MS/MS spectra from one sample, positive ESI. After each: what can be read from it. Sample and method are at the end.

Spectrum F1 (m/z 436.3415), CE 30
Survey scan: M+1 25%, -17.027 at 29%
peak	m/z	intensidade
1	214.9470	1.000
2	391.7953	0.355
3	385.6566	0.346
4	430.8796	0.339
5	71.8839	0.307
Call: Ion formula C26H46NO4+; adduct and structure open. This scan alone may not settle the call. Some main peaks are unassigned, so the spectrum may be mixed. tR 362 s.

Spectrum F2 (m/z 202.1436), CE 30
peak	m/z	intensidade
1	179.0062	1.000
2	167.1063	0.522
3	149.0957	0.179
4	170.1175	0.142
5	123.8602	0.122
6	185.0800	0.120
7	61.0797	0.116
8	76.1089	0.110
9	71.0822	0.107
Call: C10H20NO3+; most likely C10H16O3 as [M+NH4]+. No structure assigned. The spectrum may be mixed. tR 362 s.

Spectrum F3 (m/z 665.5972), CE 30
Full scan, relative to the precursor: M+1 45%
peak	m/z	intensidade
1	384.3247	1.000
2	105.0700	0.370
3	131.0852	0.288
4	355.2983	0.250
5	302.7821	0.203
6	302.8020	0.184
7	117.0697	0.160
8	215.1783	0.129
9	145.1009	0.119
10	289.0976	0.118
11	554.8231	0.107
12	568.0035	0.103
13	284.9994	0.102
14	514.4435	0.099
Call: No formula scored well. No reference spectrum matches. tR 363 s.

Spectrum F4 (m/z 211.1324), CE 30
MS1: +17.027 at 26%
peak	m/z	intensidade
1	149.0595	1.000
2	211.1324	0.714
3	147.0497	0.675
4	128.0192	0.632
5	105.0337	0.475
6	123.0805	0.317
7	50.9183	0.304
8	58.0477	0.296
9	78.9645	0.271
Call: Best ion formula, uncertain: C12H19O3+. tR 363 s.

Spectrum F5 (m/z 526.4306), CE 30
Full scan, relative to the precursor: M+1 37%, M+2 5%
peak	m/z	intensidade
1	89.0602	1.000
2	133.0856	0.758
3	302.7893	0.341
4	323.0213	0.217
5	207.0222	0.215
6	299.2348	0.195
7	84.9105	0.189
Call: Best ion formula, uncertain: C27H60NO8+. (p = 0.52). tR 363 s.

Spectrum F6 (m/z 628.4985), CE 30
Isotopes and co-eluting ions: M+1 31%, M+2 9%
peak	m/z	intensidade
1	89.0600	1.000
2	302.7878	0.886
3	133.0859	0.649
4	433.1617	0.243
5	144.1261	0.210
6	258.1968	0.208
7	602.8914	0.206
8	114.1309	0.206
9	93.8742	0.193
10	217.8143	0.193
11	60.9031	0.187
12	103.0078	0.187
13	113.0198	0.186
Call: C32H70NO10+; most likely C32H66O10 as [M+NH4]+. No structure assigned. Some main peaks are unassigned, so the spectrum may be mixed. tR 364 s.

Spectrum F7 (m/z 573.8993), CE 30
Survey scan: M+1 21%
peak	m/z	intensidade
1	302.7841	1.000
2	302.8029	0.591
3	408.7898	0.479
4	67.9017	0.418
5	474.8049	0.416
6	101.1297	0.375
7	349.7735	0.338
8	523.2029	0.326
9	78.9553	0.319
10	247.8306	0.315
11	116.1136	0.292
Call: Likely inorganic or metal-containing ion. (p = 0.65). tR 364 s.

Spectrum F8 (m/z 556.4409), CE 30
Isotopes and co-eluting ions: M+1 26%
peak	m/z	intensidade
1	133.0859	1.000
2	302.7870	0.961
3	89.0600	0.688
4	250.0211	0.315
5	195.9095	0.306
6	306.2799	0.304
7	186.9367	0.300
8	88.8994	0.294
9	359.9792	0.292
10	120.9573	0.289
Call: [M+NH4]+ of C28H58O9; a weak lead is Octaethylene glycol monododecyl ether, CCCCCCCCCCCCOCCOCCOCCOCCOCCOCCOCCOCCO or something close to it. Some main peaks are unassigned, so the spectrum may be mixed. tR 364 s.

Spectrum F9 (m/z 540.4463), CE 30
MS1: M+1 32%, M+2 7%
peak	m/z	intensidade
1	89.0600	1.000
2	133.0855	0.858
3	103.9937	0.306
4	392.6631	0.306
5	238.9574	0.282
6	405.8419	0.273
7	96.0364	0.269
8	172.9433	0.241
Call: Best ion formula, uncertain: C28H62NO8+. (p = 0.57). tR 365 s.
Chance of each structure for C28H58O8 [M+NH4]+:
- CCCCCCCCCCCCCCOCCOCCOCCOCCOCCOCCOCCO (0.24)
- none of these (0.76)

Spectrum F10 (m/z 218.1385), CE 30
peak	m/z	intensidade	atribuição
1	151.0753	1.000	C9H11O2+
2	131.9990	0.507
3	139.8417	0.420
4	183.1016	0.396	C10H15O3+
5	51.9426	0.380
Call: Best ion formula, uncertain: C10H20NO4+. (p = 0.72) The spectrum may be mixed. tR 365 s.

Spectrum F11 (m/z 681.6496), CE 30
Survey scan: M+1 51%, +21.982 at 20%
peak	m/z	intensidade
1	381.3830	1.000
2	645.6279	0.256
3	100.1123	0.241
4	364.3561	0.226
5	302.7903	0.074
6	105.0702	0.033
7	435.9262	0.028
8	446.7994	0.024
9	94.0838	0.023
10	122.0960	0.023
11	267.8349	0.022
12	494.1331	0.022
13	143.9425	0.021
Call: Ion formula C42H85N2O4+; adduct and structure open. tR 365 s.

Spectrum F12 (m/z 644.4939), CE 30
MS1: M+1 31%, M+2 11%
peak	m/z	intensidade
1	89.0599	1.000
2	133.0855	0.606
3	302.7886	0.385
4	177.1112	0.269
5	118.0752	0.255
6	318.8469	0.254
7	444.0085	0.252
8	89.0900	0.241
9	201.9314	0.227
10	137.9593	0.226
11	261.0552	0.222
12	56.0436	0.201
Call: C32H70NO11+; most likely C32H66O11 as [M+NH4]+. No structure assigned. tR 365 s.

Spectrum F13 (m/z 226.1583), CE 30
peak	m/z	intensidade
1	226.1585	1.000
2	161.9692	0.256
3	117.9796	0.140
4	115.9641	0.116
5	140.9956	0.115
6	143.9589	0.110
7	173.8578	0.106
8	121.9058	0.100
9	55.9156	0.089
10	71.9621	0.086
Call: Likely inorganic or metal-containing ion. (p = 0.80) The spectrum may be mixed. tR 365 s.

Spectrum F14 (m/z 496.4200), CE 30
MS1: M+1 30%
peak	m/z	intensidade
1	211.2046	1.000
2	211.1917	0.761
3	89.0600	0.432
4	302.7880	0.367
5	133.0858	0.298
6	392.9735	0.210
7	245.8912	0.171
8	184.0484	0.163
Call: No formula scored well. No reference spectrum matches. tR 366 s.

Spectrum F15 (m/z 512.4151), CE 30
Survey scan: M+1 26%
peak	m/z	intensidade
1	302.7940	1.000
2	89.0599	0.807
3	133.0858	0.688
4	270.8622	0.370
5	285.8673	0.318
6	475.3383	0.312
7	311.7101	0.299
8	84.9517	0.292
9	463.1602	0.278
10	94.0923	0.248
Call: Best ion formula, uncertain: C26H58NO8+. Some main peaks are unassigned, so the spectrum may be mixed. tR 366 s.

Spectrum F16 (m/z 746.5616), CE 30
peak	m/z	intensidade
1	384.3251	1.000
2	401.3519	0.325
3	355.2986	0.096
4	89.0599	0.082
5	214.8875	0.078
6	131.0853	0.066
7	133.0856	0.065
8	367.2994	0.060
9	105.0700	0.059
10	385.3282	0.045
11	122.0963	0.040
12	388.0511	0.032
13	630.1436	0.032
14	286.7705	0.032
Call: No formula scored well. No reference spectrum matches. The spectrum may be mixed. tR 367 s.

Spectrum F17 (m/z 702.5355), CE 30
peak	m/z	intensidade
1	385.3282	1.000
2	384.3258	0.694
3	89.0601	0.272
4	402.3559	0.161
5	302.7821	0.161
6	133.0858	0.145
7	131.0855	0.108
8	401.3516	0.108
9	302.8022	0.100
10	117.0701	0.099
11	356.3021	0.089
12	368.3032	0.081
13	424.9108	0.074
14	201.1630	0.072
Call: Best ion formula, uncertain: C35H76NO12+. The call may need more than this one scan. The spectrum may be mixed. tR 367 s.

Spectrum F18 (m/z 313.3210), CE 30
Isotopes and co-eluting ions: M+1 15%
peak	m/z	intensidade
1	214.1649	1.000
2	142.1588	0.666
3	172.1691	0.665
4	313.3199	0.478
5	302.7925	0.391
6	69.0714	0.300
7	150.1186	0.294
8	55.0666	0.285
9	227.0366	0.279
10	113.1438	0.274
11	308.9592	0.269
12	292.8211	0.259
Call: Best ion formula, uncertain: C19H41N2O+. The call may need more than this one scan. Some main peaks are unassigned, so the spectrum may be mixed. tR 369 s.

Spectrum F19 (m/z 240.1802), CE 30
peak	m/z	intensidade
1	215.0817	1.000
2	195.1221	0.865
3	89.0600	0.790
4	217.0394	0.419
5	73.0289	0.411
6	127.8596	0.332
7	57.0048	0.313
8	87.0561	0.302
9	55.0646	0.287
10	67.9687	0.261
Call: Ion formula C10H26NO5+; adduct and structure open. This scan alone may not settle the call. Some main peaks are unassigned, so the spectrum may be mixed. The spectrum may be mixed. tR 369 s.

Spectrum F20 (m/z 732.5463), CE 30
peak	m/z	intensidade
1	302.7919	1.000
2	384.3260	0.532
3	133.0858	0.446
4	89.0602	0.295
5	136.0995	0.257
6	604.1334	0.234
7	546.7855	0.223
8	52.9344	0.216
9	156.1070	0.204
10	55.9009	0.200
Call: Best ion formula, uncertain: C36H78NO13+. Some main peaks are unassigned, so the spectrum may be mixed. The spectrum may be mixed. tR 370 s.

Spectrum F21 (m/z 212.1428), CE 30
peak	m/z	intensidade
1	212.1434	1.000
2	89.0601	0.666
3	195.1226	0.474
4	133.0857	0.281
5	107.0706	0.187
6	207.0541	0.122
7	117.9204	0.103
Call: No formula scored well. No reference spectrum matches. The spectrum may be mixed. tR 370 s.

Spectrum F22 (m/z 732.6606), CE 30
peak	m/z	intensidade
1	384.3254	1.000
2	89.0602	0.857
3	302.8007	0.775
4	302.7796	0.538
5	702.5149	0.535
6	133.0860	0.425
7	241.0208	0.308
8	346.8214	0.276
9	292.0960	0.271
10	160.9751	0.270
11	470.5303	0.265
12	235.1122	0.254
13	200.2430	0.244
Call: No formula scored well. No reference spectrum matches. The spectrum may be mixed. tR 373 s.

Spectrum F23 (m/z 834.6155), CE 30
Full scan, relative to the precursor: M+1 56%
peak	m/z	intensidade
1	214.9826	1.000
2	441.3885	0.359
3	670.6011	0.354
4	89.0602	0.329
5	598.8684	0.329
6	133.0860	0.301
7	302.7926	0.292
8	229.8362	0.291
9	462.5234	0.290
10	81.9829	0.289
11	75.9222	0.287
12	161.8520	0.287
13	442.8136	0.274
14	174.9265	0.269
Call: No formula scored well. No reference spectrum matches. tR 373 s.

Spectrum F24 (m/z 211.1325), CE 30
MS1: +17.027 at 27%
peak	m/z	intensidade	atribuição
1	149.0596	1.000	C9H9O2+
2	211.1327	0.595	C12H19O3+ (precursor)
3	153.0906	0.589	C9H13O2+
4	128.0192	0.505
5	123.0803	0.505	C8H11O+
6	105.0337	0.422	C7H5O+
7	147.0499	0.339
8	135.8189	0.254
9	95.9507	0.249
10	77.0232	0.218	C2H5O3+
11	93.1166	0.207
12	132.8807	0.198
Call: Best ion formula, uncertain: C12H19O3+. (p = 0.87). tR 374 s.

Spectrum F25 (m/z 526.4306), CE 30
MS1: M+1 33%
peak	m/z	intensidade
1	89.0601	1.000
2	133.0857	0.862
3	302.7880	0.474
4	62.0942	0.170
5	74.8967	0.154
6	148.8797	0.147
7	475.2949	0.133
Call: Best ion formula, uncertain: C27H60NO8+. (p = 0.55). tR 374 s.

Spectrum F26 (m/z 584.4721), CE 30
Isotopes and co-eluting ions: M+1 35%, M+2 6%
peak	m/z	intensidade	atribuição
1	89.0601	1.000	C4H9O2+
2	133.0858	0.750	C6H13O3+
3	302.7929	0.577
4	357.7928	0.193
5	245.2047	0.184
6	155.9977	0.173
7	236.2277	0.171
Call: Best ion formula, uncertain: C30H66NO9+. (p = 0.69). tR 374 s.
Chance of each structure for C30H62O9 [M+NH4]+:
- CCCCCCCCCCCCCCOCCOCCOCCOCCOCCOCCOCCOCCO (0.39)
- none of these (0.61)

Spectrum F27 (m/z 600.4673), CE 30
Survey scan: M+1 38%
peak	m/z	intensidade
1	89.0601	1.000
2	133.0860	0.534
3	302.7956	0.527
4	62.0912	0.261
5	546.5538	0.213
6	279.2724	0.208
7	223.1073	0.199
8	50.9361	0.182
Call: [M+NH4]+ of C30H62O10: Polidocanol, CCCCCCCCCCCCOCCOCCOCCOCCOCCOCCOCCOCCOCCO, or an isomer much like it. Some main peaks are unassigned, so the spectrum may be mixed. tR 375 s.

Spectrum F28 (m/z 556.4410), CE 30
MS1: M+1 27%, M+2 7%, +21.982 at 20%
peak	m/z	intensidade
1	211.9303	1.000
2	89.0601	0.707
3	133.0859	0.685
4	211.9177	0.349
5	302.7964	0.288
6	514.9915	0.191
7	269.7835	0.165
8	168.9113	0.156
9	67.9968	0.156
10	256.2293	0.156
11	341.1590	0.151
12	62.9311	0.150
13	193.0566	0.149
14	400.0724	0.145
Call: Ion formula C28H62NO9+; adduct and structure open. Some main peaks are unassigned, so the spectrum may be mixed. tR 375 s.

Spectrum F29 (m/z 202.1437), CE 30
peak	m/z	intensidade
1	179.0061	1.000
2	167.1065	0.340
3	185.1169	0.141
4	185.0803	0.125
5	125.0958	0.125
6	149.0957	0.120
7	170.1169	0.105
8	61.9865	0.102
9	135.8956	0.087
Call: C10H20NO3+; most likely C10H16O3 as [M+NH4]+. No structure assigned. The spectrum may be mixed. tR 375 s.

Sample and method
Instrument: Thermo Q Exactive HF-X Orbitrap
Method: data-dependent MS2, positive mode
Run type: pooled QC
This injection: chromatography: Reversed phase; Thermo Accucore C30 (150 x 2.1mm,2.6um); material: Hep3B Cells
Project: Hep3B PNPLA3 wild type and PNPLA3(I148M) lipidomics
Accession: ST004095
